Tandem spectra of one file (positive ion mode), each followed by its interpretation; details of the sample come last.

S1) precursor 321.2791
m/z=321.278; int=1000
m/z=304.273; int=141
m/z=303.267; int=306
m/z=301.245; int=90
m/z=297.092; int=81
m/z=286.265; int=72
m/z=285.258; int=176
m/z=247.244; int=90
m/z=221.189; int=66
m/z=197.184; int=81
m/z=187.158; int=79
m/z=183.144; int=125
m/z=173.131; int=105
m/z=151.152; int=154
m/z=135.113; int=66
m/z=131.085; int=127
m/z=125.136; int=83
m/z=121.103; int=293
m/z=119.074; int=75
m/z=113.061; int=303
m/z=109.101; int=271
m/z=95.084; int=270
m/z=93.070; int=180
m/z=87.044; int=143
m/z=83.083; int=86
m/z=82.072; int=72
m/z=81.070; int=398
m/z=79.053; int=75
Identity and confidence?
C21H37O2+; most likely C21H36O2 as [M+H]+. No structure assigned. Eluted at 5.4 min.

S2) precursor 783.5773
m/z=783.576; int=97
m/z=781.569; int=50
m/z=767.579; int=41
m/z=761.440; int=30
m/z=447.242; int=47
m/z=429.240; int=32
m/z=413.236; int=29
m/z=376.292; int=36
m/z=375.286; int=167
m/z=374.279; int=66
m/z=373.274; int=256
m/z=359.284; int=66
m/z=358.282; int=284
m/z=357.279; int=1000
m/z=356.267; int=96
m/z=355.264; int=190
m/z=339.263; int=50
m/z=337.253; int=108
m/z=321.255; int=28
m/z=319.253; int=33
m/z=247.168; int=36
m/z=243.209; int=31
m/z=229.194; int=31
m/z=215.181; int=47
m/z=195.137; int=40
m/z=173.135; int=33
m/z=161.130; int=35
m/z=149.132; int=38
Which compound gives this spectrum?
Tentative composition C48H79O8+. This scan alone may not settle the call. Eluted at 5.5 min.
Peaks: 373.274: C24H37O3+; 357.279: C24H37O2+; 355.264: C24H35O2+; 337.253: C24H33O+
Chance of each structure for C48H78O8 [M+H]+: CC(CCC(=O)O)C1CCC2C3C(O)CC4CC(OC(=O)CCC(C)C5CCC6C7C(O)CC8CC(O)CCC8(C)C7CC(O)C56C)CCC4(C)C3CCC12C 0.25; CC(CCC(=O)OC1CCC2(C)C(C1)CC(O)C1C2CC(O)C2(C)C(C(C)CCC(=O)O)CCC12)C1CCC2C3CCC4CC(O)CCC4(C)C3CC(O)C12C 0.04; CC(CCC(=O)OC1CCC2(C)C(C1)CC(O)C1C2CC(O)C2(C)C(C(C)CCC(=O)O)CCC12)C1CCC2C3C(O)CC4CC(O)CCC4(C)C3CCC12C 0.03; not listed 0.68

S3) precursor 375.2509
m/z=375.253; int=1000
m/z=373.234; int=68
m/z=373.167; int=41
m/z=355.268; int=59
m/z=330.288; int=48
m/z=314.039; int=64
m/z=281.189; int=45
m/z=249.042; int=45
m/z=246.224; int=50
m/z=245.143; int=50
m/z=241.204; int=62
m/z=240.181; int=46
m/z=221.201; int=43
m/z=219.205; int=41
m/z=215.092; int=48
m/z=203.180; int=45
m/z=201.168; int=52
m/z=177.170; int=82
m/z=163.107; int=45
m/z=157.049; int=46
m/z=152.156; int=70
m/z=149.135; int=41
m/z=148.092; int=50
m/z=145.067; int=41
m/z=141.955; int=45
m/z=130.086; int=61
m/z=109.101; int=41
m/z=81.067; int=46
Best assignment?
Tentative composition C21H36NaO4+. Another ion of the same compound would help confirm this. Eluted at 5.6 min.

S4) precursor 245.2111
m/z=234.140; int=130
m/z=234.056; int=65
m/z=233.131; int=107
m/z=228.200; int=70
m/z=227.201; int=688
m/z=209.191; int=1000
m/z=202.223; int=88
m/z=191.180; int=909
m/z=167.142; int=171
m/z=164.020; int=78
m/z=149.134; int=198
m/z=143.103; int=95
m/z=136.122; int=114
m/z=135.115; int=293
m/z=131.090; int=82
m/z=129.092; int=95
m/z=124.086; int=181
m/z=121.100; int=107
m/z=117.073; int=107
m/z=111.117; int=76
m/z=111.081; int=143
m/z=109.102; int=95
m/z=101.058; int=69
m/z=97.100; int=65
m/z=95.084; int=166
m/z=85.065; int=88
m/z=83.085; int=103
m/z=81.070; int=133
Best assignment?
The ion is C14H29O3+. Another ion of the same compound would help confirm this. Eluted at 5.5 min.

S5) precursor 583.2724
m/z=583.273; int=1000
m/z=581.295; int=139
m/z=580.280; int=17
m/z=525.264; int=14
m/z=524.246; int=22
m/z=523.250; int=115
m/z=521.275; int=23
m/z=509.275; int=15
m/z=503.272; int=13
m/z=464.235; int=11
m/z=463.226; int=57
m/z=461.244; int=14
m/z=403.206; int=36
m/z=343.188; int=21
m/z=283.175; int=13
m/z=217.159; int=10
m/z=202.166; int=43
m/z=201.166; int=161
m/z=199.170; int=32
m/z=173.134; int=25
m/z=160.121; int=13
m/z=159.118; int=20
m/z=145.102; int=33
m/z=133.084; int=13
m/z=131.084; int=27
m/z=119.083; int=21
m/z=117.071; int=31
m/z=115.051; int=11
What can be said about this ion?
Tentative composition C27H44NaO12+. This scan alone may not settle the call. Eluted at 5.7 min.

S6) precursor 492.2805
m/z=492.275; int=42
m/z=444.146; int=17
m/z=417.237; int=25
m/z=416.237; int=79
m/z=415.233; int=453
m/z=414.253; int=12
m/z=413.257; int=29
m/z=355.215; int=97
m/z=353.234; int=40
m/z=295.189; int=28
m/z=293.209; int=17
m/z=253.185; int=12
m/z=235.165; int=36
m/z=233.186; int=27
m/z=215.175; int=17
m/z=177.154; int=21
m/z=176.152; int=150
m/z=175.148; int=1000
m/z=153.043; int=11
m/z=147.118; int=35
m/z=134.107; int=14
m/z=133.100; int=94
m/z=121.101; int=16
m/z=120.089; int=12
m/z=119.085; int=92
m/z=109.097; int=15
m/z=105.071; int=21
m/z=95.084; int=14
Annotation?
C23H42NO10+; most likely C23H38O10 as [M+NH4]+. No structure assigned. Eluted at 5.5 min.
Peaks: 492.275: precursor; 415.233: C21H35O8+ (C2H7NO2 lost); 175.148: C13H19+; 119.085: C9H11+
Chance of each structure for C23H38O10 [M+NH4]+: (4,6,7,9-tetraacetyloxy-5-propyldecan-2-yl) acetate, CCCC(C(CC(C)OC(C)=O)OC(C)=O)C(OC(C)=O)C(CC(C)OC(C)=O)OC(C)=O 0.09; CCCC(CC(CC(CC(CC(C)OC(C)=O)OC(C)=O)OC(C)=O)OC(C)=O)OC(C)=O (in silico) 0.05; not listed 0.86

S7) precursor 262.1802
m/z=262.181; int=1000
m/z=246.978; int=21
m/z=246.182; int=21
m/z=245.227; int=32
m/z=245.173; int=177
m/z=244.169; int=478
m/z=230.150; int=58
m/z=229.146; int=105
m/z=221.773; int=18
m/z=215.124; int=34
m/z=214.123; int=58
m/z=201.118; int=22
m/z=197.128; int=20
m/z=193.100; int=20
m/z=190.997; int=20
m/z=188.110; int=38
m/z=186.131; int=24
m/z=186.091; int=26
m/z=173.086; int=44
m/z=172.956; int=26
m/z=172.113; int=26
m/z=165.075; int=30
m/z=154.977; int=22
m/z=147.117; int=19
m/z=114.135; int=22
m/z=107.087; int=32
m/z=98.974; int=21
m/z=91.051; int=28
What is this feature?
C16H24NO2+; most likely C16H23NO2 as [M+H]+. No structure assigned. This scan alone may not settle the call. Eluted at 5.7 min.
Peaks: 262.181: precursor; 244.169: C16H22NO+ (H2O lost); 229.146: C15H19NO+•; 214.123: C14H16NO+ (C2H8O lost); 172.113: C12H14N+ (C4H10O2 lost)

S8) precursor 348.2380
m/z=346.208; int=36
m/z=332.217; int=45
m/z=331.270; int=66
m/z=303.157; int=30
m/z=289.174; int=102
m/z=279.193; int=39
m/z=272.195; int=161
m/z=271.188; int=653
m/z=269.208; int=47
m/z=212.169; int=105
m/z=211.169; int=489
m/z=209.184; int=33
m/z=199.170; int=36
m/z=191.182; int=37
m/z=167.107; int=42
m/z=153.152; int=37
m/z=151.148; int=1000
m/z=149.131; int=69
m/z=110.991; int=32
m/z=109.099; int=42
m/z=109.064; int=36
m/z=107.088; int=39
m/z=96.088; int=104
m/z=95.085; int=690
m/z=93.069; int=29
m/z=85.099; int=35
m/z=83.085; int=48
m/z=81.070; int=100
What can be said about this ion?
C17H34NO6+; most likely C17H30O6 as [M+NH4]+. No structure assigned. This scan alone may not settle the call. Eluted at 5.7 min.
Peaks: 211.169: C13H23O2+; 167.107: C10H15O2+; 151.148: C11H19+; 95.085: C7H11+; 83.085: C6H11+; 81.070: C6H9+

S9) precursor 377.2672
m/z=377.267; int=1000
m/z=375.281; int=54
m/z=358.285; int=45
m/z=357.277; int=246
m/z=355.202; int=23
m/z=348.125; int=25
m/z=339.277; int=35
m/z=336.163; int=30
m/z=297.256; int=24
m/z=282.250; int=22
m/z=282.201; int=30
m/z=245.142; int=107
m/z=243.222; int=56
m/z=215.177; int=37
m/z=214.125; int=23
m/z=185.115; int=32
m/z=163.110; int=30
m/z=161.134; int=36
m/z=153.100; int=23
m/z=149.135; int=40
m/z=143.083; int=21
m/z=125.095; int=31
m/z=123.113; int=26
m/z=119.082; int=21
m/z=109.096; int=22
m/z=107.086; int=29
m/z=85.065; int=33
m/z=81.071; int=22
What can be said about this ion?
Fragments with one fitting formula: 85.065 C5H9O+. Eluted at 5.5 min.

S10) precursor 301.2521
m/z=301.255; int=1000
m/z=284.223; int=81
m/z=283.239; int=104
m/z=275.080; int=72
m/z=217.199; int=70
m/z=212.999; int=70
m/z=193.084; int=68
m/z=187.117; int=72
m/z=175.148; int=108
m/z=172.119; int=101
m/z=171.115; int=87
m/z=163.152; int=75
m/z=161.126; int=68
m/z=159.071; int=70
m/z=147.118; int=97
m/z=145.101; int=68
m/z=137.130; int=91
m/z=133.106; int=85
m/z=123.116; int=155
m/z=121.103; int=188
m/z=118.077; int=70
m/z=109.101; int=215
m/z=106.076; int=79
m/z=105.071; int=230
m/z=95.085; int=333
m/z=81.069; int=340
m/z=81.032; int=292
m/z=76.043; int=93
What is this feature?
Fragments with one fitting formula: 145.101 C11H13+, 109.101 C8H13+, 95.085 C7H11+, 81.069 C6H9+. Eluted at 5.5 min.

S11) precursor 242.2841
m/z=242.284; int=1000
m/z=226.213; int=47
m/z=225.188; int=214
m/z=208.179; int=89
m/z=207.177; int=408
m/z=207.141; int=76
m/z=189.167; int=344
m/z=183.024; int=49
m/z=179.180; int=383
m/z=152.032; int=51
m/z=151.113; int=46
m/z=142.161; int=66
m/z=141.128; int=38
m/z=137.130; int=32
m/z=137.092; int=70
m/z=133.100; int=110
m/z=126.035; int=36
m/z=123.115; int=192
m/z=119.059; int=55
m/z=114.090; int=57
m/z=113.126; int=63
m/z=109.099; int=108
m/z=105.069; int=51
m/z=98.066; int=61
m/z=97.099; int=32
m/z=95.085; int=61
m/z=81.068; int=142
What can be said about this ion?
Tentative composition C16H36N+. Much of the strong signal is not assigned to this ion. Eluted at 5.6 min.

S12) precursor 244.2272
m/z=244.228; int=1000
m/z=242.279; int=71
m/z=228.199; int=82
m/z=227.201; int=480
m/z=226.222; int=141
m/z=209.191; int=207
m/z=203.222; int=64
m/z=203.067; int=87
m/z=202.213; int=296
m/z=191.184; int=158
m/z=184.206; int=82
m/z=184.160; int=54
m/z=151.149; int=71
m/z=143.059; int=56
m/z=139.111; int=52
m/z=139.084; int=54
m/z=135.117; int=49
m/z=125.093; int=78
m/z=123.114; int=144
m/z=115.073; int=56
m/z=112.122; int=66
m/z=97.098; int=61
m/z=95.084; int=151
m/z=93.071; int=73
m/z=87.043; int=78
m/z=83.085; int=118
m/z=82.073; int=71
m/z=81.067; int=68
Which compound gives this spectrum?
[M+H]+ of C14H29NO2; a weak lead is N-lauroylethanolamine, CCCCCCCCCCCC(=O)NCCO or something close to it. Eluted at 5.4 min.

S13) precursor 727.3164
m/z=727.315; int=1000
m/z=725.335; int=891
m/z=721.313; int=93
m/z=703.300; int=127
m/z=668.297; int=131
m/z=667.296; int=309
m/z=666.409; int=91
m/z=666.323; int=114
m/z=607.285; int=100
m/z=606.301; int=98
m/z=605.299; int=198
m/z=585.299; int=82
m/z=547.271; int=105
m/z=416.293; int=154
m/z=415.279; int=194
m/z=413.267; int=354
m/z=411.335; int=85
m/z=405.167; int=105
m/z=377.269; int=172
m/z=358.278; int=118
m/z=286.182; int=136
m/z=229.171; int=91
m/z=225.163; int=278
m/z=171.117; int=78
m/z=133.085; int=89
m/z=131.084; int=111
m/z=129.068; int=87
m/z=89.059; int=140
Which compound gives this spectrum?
Tentative composition C33H52NaO16+. Another ion of the same compound would help confirm this. Eluted at 5.6 min.

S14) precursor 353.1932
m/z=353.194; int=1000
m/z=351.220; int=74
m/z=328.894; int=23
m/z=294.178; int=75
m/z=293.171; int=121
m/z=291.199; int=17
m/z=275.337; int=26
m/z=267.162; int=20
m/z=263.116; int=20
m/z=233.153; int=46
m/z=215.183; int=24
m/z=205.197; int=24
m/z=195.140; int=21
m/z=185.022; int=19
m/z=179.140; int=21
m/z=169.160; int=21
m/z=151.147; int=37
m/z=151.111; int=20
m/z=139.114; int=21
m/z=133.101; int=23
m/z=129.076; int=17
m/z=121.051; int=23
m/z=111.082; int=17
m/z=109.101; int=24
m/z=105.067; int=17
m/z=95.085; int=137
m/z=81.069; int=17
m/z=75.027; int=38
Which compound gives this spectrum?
Tentative composition C17H30NaO6+. Eluted at 5.7 min.

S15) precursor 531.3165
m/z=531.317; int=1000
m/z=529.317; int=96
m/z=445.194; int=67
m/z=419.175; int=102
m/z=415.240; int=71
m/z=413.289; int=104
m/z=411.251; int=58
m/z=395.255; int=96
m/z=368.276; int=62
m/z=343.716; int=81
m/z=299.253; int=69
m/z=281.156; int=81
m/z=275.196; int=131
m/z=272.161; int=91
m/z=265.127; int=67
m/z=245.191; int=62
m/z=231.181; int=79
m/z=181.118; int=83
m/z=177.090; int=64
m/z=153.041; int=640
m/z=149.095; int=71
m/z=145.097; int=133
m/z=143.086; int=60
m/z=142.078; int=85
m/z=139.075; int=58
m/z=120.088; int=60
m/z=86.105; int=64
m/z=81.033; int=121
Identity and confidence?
Fragments with one fitting formula: 145.097 C6H13N2O2+, 143.086 C11H11+, 81.033 C5H5O+. Eluted at 5.6 min.

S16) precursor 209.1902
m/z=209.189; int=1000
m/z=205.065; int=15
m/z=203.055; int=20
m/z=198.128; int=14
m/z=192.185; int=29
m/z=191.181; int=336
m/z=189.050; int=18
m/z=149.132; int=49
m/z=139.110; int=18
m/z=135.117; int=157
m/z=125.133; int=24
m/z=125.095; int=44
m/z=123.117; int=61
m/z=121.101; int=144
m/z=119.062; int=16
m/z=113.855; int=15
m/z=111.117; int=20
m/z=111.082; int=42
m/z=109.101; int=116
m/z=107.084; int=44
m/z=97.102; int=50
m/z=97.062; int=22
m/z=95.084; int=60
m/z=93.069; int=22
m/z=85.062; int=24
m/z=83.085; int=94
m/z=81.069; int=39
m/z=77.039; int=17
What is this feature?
The ion is C14H25O+. Possibly formed in the source. Eluted at 5.4 min.
Peaks: 209.189: precursor; 149.132: C11H17+ (C3H8O lost); 135.117: C10H15+ (C4H10O lost); 125.133: C9H17+ (C5H8O lost); 123.117: C9H15+ (C5H10O lost); 121.101: C9H13+ (C5H12O lost); 111.117: C8H15+ (C6H10O lost); 109.101: C8H13+; 97.102: C7H13+; 93.069: C7H9+; 83.085: C6H11+; 81.069: C6H9+; 77.039: C6H5+

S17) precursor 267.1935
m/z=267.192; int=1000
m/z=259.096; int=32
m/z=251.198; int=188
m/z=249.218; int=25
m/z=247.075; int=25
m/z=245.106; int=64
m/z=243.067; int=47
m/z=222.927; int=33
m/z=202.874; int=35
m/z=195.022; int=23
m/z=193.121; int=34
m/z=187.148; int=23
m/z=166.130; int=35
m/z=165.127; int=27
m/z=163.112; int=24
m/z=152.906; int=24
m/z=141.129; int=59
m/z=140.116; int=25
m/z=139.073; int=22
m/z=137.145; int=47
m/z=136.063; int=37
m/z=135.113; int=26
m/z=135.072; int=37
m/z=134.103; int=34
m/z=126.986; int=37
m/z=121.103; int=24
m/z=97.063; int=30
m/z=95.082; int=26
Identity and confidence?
The ion is C14H28NaO3+. Another ion of the same compound would help confirm this. Eluted at 5.4 min.

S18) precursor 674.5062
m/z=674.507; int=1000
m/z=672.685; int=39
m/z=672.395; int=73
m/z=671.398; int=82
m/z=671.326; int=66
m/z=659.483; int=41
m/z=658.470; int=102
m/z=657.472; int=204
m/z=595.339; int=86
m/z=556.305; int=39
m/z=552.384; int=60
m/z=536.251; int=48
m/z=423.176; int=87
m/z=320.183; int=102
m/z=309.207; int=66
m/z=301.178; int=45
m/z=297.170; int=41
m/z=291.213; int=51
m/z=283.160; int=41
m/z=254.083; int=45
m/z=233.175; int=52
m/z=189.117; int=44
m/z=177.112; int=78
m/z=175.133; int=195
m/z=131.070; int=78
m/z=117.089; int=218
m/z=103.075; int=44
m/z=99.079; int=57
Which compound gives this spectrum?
Tentative composition C33H72NO12+. This scan alone may not settle the call. Eluted at 5.4 min.

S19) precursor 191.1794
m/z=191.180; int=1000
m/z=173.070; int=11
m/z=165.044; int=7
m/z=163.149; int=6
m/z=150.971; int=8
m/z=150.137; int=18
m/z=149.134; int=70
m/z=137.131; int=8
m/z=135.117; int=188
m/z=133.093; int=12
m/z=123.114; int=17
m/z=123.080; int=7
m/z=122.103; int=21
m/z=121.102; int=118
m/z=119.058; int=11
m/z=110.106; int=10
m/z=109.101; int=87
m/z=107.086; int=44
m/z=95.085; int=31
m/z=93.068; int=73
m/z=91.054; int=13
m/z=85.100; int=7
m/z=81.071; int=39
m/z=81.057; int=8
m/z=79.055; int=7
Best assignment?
The ion is C14H23+. This scan alone may not settle the call. Eluted at 5.4 min.
Peaks: 191.180: precursor; 135.117: C10H15+ (C4H8 lost); 121.102: C9H13+ (C5H10 lost); 109.101: C8H13+ (C6H10 lost); 107.086: C8H11+ (C6H12 lost); 95.085: C7H11+ (C7H12 lost); 91.054: C7H7+; 81.071: C6H9+

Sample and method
Organism: Homo sapiens
Acquired on: maXis
Study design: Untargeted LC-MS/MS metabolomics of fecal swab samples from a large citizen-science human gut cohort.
Material: feces
Extract: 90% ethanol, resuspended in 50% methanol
Study: AmericanGut3K dataset
